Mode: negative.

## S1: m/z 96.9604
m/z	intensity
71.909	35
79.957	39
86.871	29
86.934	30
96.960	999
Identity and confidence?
Reads as inorganic or metal-containing ion. (p = 0.65). Elutes at 52.7 min. Collision energy 37.

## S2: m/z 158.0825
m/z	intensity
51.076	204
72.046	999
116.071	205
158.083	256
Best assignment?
C7H12NO3-; most likely C7H13NO3 as [M-H]-. No structure assigned. (p = 0.87). Elutes at 52.6 min. Collision energy 37.
Annotated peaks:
  m/z 72.046 C3H6NO-
  m/z 116.071 C5H10NO2-
  m/z 158.083 C7H12NO3- (precursor)

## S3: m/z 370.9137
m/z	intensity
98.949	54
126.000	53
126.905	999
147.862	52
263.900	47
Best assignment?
Reads as inorganic or metal-containing ion. (p = 0.65). Elutes at 52.6 min. Collision energy 37.

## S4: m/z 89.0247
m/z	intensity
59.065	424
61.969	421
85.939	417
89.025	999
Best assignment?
Ion formula C3H5O3-; adduct and structure open. Some main peaks are unassigned, so the spectrum may be mixed. Elutes at 52.4 min. Collision energy 37.

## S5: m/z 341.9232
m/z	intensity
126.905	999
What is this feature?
Reads as inorganic or metal-containing ion. (p = 0.65). Elutes at 52.7 min. Collision energy 37.

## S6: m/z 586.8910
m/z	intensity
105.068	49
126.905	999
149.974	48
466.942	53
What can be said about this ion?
Reads as inorganic or metal-containing ion. (p = 0.65). Elutes at 52.7 min. Collision energy 37.

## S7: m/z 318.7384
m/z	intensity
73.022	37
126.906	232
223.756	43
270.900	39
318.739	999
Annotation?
Reads as inorganic or metal-containing ion. (p = 0.65). Elutes at 52.5 min. Collision energy 37.

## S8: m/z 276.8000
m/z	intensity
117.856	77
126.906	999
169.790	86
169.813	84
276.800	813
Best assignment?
Reads as inorganic or metal-containing ion. (p = 0.65). Elutes at 52.7 min. Collision energy 37.

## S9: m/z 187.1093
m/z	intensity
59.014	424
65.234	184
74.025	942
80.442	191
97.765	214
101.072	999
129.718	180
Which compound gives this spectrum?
C8H15N2O3-; most likely C8H16N2O3 as [M-H]-. No structure assigned. Likely class: Carboxylic acids and derivatives. (p = 0.98). Elutes at 52.6 min. Collision energy 37.
Annotated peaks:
  m/z 59.014 C2H3O2-
  m/z 74.025 C2H4NO2-
  m/z 101.072 C4H9N2O-

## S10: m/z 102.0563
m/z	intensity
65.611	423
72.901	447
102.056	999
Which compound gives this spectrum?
Ion formula C4H8NO2-; adduct and structure open. A better scan would help confirm this. Elutes at 52.4 min. Collision energy 37.

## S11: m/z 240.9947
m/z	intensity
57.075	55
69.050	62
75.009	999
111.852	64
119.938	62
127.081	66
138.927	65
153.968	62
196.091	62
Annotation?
Candidate ion formulas, none certain: C6H10O6PS- (50% of fragment height). If right, neutral C6H11O6PS, [M-H]-. If C6H10O6PS-: peaks explained: 138.927 CO4PS-, 75.009 C2H3O3-. Elutes at 52.7 min. Collision energy 37.

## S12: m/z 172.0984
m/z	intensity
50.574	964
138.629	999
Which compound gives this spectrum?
Ion formula C8H14NO3-; adduct and structure open. A better scan would help confirm this. Some main peaks are unassigned, so the spectrum may be mixed. Elutes at 52.6 min. Collision energy 37.

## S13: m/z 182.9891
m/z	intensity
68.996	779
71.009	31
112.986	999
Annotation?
Best ion formula, uncertain: C3HF6O2-. (p = 0.81). Elutes at 52.5 min. Collision energy 37.
Annotated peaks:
  m/z 68.996 CF3-
  m/z 112.986 C2F3O2-

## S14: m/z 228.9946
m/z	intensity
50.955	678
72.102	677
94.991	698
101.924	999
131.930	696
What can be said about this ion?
Reads as inorganic or metal-containing ion. (p = 0.65). Elutes at 52.4 min. Collision energy 37.

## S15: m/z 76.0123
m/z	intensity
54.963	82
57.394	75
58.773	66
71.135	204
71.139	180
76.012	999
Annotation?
Ion formula C2H3O3-; adduct and structure open. What was isolated is the M+1 isotope of that ion. Elutes at 52.5 min. Collision energy 37.

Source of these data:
Organism or sample type: Mus musculus
MS platform: Thermo Q Exactive Plus Orbitrap
Treatment: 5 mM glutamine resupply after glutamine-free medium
Genotype: wild type
Time: 60 min after glutamine
Material: primary hepatocytes
This injection: chromatography: Other; HILICpak VT50 2D column (150 mm x 2.0 mm, 5 µm particle size, Shodex, Japan)
Study: GLS2KO vs WT mouse hepatocytes
Accession: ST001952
